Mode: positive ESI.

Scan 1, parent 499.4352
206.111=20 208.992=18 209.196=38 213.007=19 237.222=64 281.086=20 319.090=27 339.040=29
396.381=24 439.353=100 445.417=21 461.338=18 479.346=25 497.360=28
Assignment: Ion formula probably C30H59O5+. A better scan would help confirm this. Much of the strong signal is not assigned to this ion. Observed at 9.1 min.

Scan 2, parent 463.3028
200.153=10 207.135=16 [C11H20NaO2+] 210.198=13 211.132=12 293.100=12 [C13H18NaO6+] 351.176=56 [C17H28NaO6+] 353.194=71 365.315=11
403.289=10 405.310=9 409.340=10 409.818=14 427.406=15 463.301=100 [precursor]
Assignment: Ion formula probably C25H44NaO6+. Observed at 9.0 min.

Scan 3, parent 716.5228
184.075=28 [C12H10NO+] 255.126=18 [C16H17NO2+•] 288.161=18 292.151=39 293.162=48 [C16H23NO4+•] 306.275=23 334.166=48 [C18H24NO5+] 398.182=22
575.505=100 [C37H67O4+] 576.507=44 577.510=36 656.414=16 682.463=22 714.569=16
Assignment: Ion formula probably C39H75NO8P+. Observed at 8.9 min.

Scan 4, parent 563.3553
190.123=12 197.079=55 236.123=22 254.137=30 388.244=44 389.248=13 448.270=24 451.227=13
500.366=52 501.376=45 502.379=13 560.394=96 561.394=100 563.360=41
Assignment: Ion formula probably C30H52NaO8+. A better scan would help confirm this. Much of the strong signal is not assigned to this ion. Observed at 9.2 min.

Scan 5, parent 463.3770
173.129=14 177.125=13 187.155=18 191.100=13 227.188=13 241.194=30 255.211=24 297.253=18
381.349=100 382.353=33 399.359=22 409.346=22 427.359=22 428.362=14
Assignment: Composition C29H51O4+; not identified further. Observed at 9.0 min.

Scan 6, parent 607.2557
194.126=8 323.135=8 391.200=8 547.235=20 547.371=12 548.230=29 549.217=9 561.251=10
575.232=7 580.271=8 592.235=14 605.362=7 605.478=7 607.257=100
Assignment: Ion formula probably C35H35N4O6+. A better scan would help confirm this. Observed at 8.8 min.

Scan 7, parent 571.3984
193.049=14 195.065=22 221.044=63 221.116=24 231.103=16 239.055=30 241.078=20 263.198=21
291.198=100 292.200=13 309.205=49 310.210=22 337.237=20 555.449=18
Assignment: Ion formula probably C35H55O6+. A better scan would help confirm this. Observed at 9.0 min.

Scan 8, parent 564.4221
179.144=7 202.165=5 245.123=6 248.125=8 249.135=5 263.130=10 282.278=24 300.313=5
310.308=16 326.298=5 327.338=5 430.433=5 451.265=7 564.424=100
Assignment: Ion formula probably C31H59NNaO6+. This ion alone may not settle the call. Observed at 9.4 min.

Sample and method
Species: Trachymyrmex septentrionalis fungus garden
MS platform: maXis
This injection: method: C18 reversed phase, ESI, maXis Q-TOF; material: fungus garden; extract: dichloromethane/methanol
Dataset: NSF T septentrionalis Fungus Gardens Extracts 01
